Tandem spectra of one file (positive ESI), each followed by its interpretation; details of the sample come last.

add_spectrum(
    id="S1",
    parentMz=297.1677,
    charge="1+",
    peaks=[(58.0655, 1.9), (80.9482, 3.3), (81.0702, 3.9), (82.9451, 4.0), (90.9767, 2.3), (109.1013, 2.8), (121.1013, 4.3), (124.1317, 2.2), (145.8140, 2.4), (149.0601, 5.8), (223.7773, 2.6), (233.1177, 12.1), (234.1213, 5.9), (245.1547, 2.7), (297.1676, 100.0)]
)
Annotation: The ion is C14H26NaO5+. Another ion of the same compound would help confirm this. Eluted at 236 s.

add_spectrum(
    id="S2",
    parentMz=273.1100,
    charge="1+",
    peaks=[(57.0704, 7.4, "C4H9+"), (67.0546, 7.1, "C5H7+"), (69.0703, 18.2, "C5H9+"), (81.0702, 14.7, "C6H9+ loss of C8H9NaO4"), (83.0857, 13.8, "C6H11+ loss of C8H7NaO4"), (90.9768, 29.7), (93.0699, 11.5, "C7H9+ loss of C7H9NaO4"), (95.0857, 26.1, "C7H11+ loss of C7H7NaO4"), (97.1013, 27.0, "C7H13+ loss of C7H5NaO4"), (99.0806, 6.8, "C6H11O+ loss of C8H7NaO3"), (107.0857, 9.2, "C8H11+ loss of C6H7NaO4"), (109.1013, 16.5, "C8H13+ loss of C6H5NaO4"), (121.1015, 10.3, "C9H13+ loss of C5H5NaO4"), (123.0804, 17.2, "C8H11O+ loss of C6H7NaO3"), (123.1169, 9.2, "C9H15+ loss of C5H3NaO4"), (125.0963, 35.9, "C8H13O+ loss of C6H5NaO3"), (133.1014, 7.2, "C10H13+ loss of C4H5NaO4"), (151.0757, 9.4, "C9H11O2+ loss of C5H7NaO2"), (171.1018, 17.5, "C9H15O3+ loss of C5H3NaO"), (175.1483, 19.3), (189.1122, 30.5), (193.1590, 9.3), (228.1962, 30.6), (237.1490, 8.4), (239.1647, 9.1), (255.1595, 29.4), (257.1748, 38.1), (273.1100, 100.0, "C14H18NaO4+ precursor")]
)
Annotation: C14H18NaO4+; most likely C14H18O4 as [M+Na]+. No structure assigned. Eluted at 237 s.

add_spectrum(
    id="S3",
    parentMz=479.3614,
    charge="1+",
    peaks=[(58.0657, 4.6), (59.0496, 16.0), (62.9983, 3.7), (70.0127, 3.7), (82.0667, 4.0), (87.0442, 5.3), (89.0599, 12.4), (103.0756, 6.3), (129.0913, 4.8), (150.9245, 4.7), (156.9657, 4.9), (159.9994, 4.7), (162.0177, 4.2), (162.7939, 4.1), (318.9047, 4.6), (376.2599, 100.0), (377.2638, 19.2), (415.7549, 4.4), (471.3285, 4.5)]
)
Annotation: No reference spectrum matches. Formula: undetermined. Fragments with one fitting formula: 103.0756 C5H11O2+, 89.0599 C4H9O2+, 87.0442 C4H7O2+, 59.0496 C3H7O+. Eluted at 237 s.

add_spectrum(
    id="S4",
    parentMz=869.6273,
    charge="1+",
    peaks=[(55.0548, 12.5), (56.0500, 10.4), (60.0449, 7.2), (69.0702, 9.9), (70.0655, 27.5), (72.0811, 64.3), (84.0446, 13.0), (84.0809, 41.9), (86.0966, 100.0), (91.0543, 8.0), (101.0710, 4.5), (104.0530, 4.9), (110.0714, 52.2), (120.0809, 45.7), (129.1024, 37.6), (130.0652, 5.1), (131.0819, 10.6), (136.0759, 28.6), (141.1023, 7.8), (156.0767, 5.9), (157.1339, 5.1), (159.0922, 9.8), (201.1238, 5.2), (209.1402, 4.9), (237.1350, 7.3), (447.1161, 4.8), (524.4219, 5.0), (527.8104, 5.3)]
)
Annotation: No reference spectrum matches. Formula: undetermined. Fragments with one fitting formula: 159.0922 C10H11N2+, 157.1339 C8H17N2O+, 156.0767 C6H10N3O2+, 141.1023 C7H13N2O+, 136.0759 C8H10NO+, 131.0819 C5H11N2O2+, 130.0652 C9H8N+, 129.1024 C6H13N2O+, 120.0809 C8H10N+, 110.0714 C5H8N3+, 91.0543 C7H7+, 86.0966 C5H12N+, 84.0809 C5H10N+, 84.0446 C4H6NO+, 72.0811 C4H10N+, 70.0655 C4H8N+, 69.0702 C5H9+, 60.0449 C2H6NO+, 56.0500 C3H6N+, 55.0548 C4H7+. Commonly read as 136.0759 (tyrosine immonium), 120.0809 (phenylalanine immonium), 110.0714 (histidine immonium), though other structures fit. Eluted at 238 s.

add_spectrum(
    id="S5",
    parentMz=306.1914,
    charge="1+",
    peaks=[(58.0656, 3.6), (67.0547, 6.1, "C5H7+"), (69.0703, 30.7, "C5H9+"), (81.0701, 9.2, "C6H9+"), (90.9767, 28.7), (93.0700, 6.8, "C7H9+"), (95.0856, 6.6, "C7H11+"), (97.0649, 8.4, "C6H9O+"), (97.1014, 3.6), (101.0598, 51.2, "C5H9O2+"), (107.0856, 5.8, "C8H11+ loss of C6H17NO6"), (111.1169, 4.4, "C8H15+ loss of C6H13NO6"), (121.1014, 25.6, "C9H13+ loss of C5H15NO6"), (122.1046, 3.5), (126.1280, 5.8), (139.1119, 41.6, "C9H15O+ loss of C5H13NO5"), (140.1151, 5.3), (143.0705, 4.4, "C7H11O3+ loss of C7H17NO3"), (143.1070, 16.8, "C8H15O2+ loss of C6H13NO4"), (157.1225, 9.2, "C9H17O2+ loss of C5H11NO4"), (185.1174, 16.2, "C10H17O3+ loss of C4H11NO3"), (203.1279, 53.4, "C10H19O4+ loss of C4H9NO2"), (204.1319, 4.6), (229.1438, 7.5, "C12H21O4+ loss of C2H7NO2"), (253.1801, 4.4), (271.1906, 100.0), (272.1941, 16.1), (289.2008, 3.8)]
)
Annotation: C14H28NO6+; most likely C14H24O6 as [M+NH4]+. No structure assigned. Eluted at 239 s.

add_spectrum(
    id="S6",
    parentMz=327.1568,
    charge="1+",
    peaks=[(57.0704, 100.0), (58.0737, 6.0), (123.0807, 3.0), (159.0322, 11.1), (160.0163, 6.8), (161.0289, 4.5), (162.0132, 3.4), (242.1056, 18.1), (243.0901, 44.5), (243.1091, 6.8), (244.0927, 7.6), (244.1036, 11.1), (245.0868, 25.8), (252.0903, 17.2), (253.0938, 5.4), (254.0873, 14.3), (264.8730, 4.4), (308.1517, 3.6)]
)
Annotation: Ion formula probably C15H28KO5+. Another ion of the same compound would help confirm this. Eluted at 243 s.

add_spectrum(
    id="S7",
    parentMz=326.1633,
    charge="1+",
    peaks=[(57.0704, 21.5, "C4H9+"), (81.0702, 1.7, "C6H9+"), (91.0722, 1.1), (93.0699, 1.4, "C7H9+"), (109.0650, 2.0, "C7H9O+"), (121.1013, 1.8, "C9H13+"), (123.0804, 2.5, "C8H11O+"), (125.0962, 1.8, "C8H13O+"), (159.0322, 4.0, "C9H5NO2+•"), (160.0161, 3.6), (205.8667, 1.2), (221.1167, 1.4), (234.2753, 1.5), (242.1059, 8.4, "C14H14N2O2+•"), (243.0900, 14.9), (244.1040, 1.4), (245.0879, 2.3), (252.0902, 8.3, "C15H12N2O2+•"), (254.0870, 1.6), (303.9212, 2.2), (308.1520, 1.7, "C17H18N5O+ loss of H2O"), (326.1635, 100.0, "C17H20N5O2+ precursor")]
)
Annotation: Ion formula probably C17H20N5O2+. Eluted at 246 s.

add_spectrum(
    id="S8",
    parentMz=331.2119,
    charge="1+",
    peaks=[(58.0657, 8.9), (97.1013, 8.5, "C7H13+"), (105.0336, 6.8, "C7H5O+"), (125.0963, 12.4, "C8H13O+"), (140.1436, 4.5), (149.0600, 100.0, "C9H9O2+ loss of C8H22O4"), (150.0631, 5.6), (171.1018, 6.6, "C9H15O3+ loss of C8H16O3"), (189.1123, 14.6, "C9H17O4+ loss of C8H14O2")]
)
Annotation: Ion formula probably C17H31O6+. Eluted at 254 s.
Chance of each structure for C17H30O6 [M+H]+: O=C(O)CCCCCCCOC(=O)CCCCCCCC(=O)O (in silico): 10% | not listed: 90%

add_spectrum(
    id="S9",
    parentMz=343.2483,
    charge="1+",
    peaks=[(69.0703, 8.0, "C5H9+"), (81.0701, 3.5), (89.0598, 4.3), (97.1016, 6.9, "C7H13+"), (98.9843, 4.7), (105.0337, 64.5, "C7H5O+"), (106.0369, 5.2), (125.0962, 9.8, "C8H13O+"), (139.1118, 6.2, "C9H15O+"), (157.1225, 4.4, "C9H17O2+ loss of C10H18O3"), (163.0755, 100.0, "C10H11O2+ loss of C9H24O3"), (164.0789, 11.3), (171.1020, 7.4, "C9H15O3+ loss of C10H20O2"), (189.1122, 16.6, "C9H17O4+ loss of C10H18O"), (257.1745, 3.9), (343.2484, 10.4, "C19H35O5+ precursor")]
)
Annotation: Ion formula probably C19H35O5+. Eluted at 268 s.

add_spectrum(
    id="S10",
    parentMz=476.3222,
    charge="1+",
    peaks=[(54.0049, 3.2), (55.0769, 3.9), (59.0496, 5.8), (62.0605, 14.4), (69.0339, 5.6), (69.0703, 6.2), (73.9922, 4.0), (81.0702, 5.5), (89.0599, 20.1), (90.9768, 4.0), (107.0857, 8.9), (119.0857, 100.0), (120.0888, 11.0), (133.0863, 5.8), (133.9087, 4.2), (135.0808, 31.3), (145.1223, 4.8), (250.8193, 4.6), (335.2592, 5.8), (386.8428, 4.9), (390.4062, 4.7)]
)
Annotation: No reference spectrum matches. Tentative formulas, best first: C24H46NO8+ (score 0.81, explains 71%). If C24H46NO8+: peaks explained: 335.2592 C21H35O3+, 145.1223 C8H17O2+, 135.0808 C9H11O+, 133.0863 C6H13O3+, 119.0857 C9H11+, 107.0857 C8H11+, 89.0599 C4H9O2+, 81.0702 C6H9+, 69.0703 C5H9+, 69.0339 C4H5O+, 59.0496 C3H7O+. Eluted at 278 s.

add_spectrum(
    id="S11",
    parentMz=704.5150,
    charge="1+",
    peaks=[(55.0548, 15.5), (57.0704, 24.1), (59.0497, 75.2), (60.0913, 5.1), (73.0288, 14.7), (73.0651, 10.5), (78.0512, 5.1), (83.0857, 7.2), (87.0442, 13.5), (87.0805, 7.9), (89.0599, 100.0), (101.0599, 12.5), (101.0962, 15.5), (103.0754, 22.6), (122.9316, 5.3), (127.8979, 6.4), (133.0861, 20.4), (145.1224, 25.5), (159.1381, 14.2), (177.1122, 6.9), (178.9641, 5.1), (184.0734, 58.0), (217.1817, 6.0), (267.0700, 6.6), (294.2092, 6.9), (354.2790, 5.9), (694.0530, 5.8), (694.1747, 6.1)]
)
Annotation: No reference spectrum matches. Formula: undetermined. Fragments with one fitting formula: 159.1381 C9H19O2+, 145.1224 C8H17O2+, 133.0861 C6H13O3+, 103.0754 C5H11O2+, 101.0962 C6H13O+, 101.0599 C5H9O2+, 89.0599 C4H9O2+, 87.0805 C5H11O+, 87.0442 C4H7O2+, 83.0857 C6H11+, 73.0651 C4H9O+, 73.0288 C3H5O2+, 59.0497 C3H7O+, 57.0704 C4H9+. Commonly read as 133.0861 (polyethylene glycol unit), 89.0599 (polyethylene glycol unit), though other structures fit. Eluted at 279 s.

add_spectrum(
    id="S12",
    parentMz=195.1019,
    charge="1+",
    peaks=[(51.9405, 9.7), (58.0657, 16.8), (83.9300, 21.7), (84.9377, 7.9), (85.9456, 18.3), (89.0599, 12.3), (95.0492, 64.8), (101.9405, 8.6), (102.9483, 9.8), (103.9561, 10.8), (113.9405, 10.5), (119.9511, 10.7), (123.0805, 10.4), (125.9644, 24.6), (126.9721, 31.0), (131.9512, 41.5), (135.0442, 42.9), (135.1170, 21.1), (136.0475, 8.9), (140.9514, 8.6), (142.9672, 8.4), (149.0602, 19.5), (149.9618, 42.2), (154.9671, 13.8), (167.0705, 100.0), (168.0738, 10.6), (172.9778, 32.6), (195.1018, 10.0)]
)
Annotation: C11H15O3+; most likely C11H14O3 as [M+H]+. No structure assigned. Eluted at 285 s.

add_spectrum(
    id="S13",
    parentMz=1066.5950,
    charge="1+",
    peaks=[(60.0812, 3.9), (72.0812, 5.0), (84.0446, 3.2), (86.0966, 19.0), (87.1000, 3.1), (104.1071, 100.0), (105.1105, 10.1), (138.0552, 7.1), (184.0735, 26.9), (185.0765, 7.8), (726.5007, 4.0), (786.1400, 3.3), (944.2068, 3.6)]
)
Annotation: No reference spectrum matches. Formula: undetermined. Fragments with one fitting formula: 138.0552 C7H8NO2+, 104.1071 C5H14NO+, 86.0966 C5H12N+. Commonly read as 104.1071 (choline), though other structures fit. Eluted at 296 s.

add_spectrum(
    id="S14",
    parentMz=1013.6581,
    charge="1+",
    peaks=[(62.9415, 7.5), (70.0656, 7.7, "C4H8N+"), (74.9580, 6.7), (86.0966, 27.0, "C5H12N+"), (98.1014, 8.4), (104.1072, 100.0, "C5H14NO+"), (135.0653, 9.3, "C5H11O4+"), (197.8858, 9.0), (239.0073, 7.9), (302.9791, 9.2), (304.1735, 9.3, "C12H27NNaO6+"), (367.0859, 8.5), (416.4592, 8.6), (458.2526, 9.4), (488.7996, 8.9), (511.4125, 9.0), (558.2438, 10.3, "C19H46NO13P2+"), (640.5377, 8.4), (693.9764, 8.9), (807.8564, 10.8), (928.0956, 9.6), (963.1128, 9.1)]
)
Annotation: The ion is C48H100N2NaO14P2+. A better scan would help confirm this. Eluted at 305 s.

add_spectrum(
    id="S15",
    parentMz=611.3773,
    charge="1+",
    peaks=[(55.0547, 8.8, "C4H7+"), (59.0496, 12.5, "C3H7O+"), (63.0117, 5.6), (69.0703, 20.0, "C5H9+"), (89.0599, 22.6, "C4H9O2+"), (97.1012, 24.9, "C7H13+"), (103.0755, 7.4, "C5H11O2+"), (107.0858, 20.0, "C8H11+"), (125.0962, 41.9, "C8H13O+"), (143.9572, 6.3), (153.0918, 6.2, "C9H13O2+"), (159.0987, 6.8), (171.1019, 20.5, "C9H15O3+"), (189.1125, 11.9, "C9H17O4+"), (229.1437, 10.4, "C12H21O4+"), (261.2903, 6.8), (275.2234, 6.6), (293.9431, 8.3), (297.1674, 100.0, "C14H26NaO5+"), (298.1722, 14.9), (299.3417, 6.3), (315.2173, 11.4, "C17H31O5+"), (337.1992, 16.1, "C17H30NaO5+"), (611.3773, 70.6, "C31H56NaO10+ precursor")]
)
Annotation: C31H56NaO10+; most likely C31H56O10 as [M+Na]+. No structure assigned. Eluted at 334 s.

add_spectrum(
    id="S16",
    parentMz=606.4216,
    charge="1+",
    peaks=[(55.0547, 6.8, "C4H7+"), (67.0545, 8.5, "C5H7+"), (69.0702, 41.2, "C5H9+"), (83.0857, 9.4, "C6H11+"), (93.0699, 7.6, "C7H9+"), (97.1014, 38.7, "C7H13+"), (104.1071, 17.5), (107.0856, 18.0, "C8H11+"), (125.0963, 67.2, "C8H13O+"), (126.0996, 6.2), (135.0805, 7.3, "C9H11O+"), (153.0912, 13.6, "C9H13O2+"), (171.1017, 39.1, "C9H15O3+"), (184.0732, 9.7), (189.1123, 58.5, "C9H17O4+"), (193.1225, 6.5, "C12H17O2+"), (211.1330, 8.9, "C12H19O3+"), (221.1539, 12.5, "C14H21O2+"), (229.1437, 46.0, "C12H21O4+"), (239.1641, 14.6, "C14H23O3+"), (257.1750, 65.5, "C14H25O4+"), (258.1782, 6.5), (315.2170, 100.0, "C17H31O5+"), (316.2203, 20.2), (343.2485, 22.0, "C19H35O5+"), (485.3114, 6.8), (513.3430, 7.0, "C28H49O8+ loss of C3H11NO2"), (571.3831, 7.9)]
)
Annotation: C31H60NO10+; most likely C31H56O10 as [M+NH4]+. No structure assigned. Eluted at 334 s.

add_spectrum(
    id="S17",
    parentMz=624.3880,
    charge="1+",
    peaks=[(57.0704, 3.9), (59.0497, 12.2, "C3H7O+"), (60.0813, 4.4, "C3H10N+"), (86.0966, 17.6, "C5H12N+"), (89.0599, 10.3, "C4H9O2+"), (103.0754, 4.3, "C5H11O2+"), (104.1071, 16.7, "C5H14NO+"), (125.0000, 4.4, "C2H6O4P+"), (133.0862, 3.0), (184.0735, 100.0, "C5H15NO4P+"), (185.0768, 4.3)]
)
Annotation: A weak lead: PC 22:1;O2, C30H58NO10P, [M+H]+. Eluted at 336 s.

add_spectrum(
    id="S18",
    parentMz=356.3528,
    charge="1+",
    peaks=[(57.0705, 1.3), (58.0657, 36.3, "C3H8N+"), (89.0597, 1.3), (90.9768, 3.7), (104.0706, 1.1), (159.0896, 1.1), (220.9350, 1.9), (296.3316, 25.5, "C20H42N+ loss of C2H4O2"), (297.3350, 4.4), (309.9004, 1.4), (338.3777, 1.8), (356.3528, 100.0, "C22H46NO2+ precursor")]
)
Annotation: C22H46NO2+; most likely C22H45NO2 as [M+H]+. No structure assigned. Eluted at 338 s.

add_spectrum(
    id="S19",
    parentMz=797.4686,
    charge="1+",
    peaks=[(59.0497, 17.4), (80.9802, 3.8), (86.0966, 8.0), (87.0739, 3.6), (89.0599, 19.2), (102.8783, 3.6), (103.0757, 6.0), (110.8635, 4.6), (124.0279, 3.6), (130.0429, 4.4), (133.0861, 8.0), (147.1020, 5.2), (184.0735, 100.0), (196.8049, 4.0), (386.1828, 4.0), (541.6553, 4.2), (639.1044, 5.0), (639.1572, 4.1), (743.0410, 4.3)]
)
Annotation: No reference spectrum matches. Formula: undetermined. Fragments with one fitting formula: 147.1020 C7H15O3+, 133.0861 C6H13O3+, 103.0757 C5H11O2+, 89.0599 C4H9O2+, 86.0966 C5H12N+, 59.0497 C3H7O+. Commonly read as 89.0599 (polyethylene glycol unit), though other structures fit. Eluted at 356 s.

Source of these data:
Organism or sample type: Mus musculus
Mass spectrometer: Q Exactive
Material: serum
Method: C18 positive mode DDA Q Exactive
Study: Maternal Infant Mouse Antibiotics
